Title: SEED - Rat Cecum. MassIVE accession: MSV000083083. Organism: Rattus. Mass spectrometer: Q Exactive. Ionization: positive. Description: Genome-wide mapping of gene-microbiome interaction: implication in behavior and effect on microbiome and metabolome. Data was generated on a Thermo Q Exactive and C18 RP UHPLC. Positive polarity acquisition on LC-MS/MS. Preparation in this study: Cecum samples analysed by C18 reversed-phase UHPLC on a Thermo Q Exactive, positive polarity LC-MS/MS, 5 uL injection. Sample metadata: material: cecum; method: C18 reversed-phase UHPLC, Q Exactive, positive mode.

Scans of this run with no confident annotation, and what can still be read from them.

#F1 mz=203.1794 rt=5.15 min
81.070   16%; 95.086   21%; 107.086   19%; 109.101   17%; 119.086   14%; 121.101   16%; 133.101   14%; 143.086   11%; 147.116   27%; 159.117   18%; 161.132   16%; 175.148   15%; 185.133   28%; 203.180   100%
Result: Ion formula C15H23+; adduct and structure open. (p = 1.00).
Peak assignments: 81.070 = C6H9+; 95.086 = C7H11+; 107.086 = C8H11+ loss of C7H12; 109.101 = C8H13+ loss of C7H10; 119.086 = C9H11+ loss of C6H12; 121.101 = C9H13+ loss of C6H10; 133.101 = C10H13+ loss of C5H10; 147.116 = C11H15+ loss of C4H8; 159.117 = C12H15+ loss of C3H8; 161.132 = C12H17+ loss of C3H6; 175.148 = C13H19+ loss of C2H4; 203.180 = C15H23+ precursor

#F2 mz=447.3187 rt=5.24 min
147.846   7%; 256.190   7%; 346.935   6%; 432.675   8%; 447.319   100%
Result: Tentative composition C24H44N2NaO4+.

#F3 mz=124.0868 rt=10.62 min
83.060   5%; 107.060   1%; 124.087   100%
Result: Ion formula C6H10N3+; adduct and structure open. A better scan would help confirm this. (p = 0.98).
Peak assignments: 83.060 = C4H7N2+ loss of C2H3N; 107.060 = C6H7N2+ loss of NH3; 124.087 = C6H10N3+ precursor

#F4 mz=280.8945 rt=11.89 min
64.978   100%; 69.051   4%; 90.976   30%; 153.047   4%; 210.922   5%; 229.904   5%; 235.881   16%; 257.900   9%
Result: Likely inorganic or metal-containing ion. (p = 0.80)

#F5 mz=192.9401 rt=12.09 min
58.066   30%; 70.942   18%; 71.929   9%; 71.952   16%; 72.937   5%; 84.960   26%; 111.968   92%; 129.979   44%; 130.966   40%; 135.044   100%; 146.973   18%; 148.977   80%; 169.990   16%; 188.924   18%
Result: Likely inorganic or metal-containing ion. (p = 0.80)
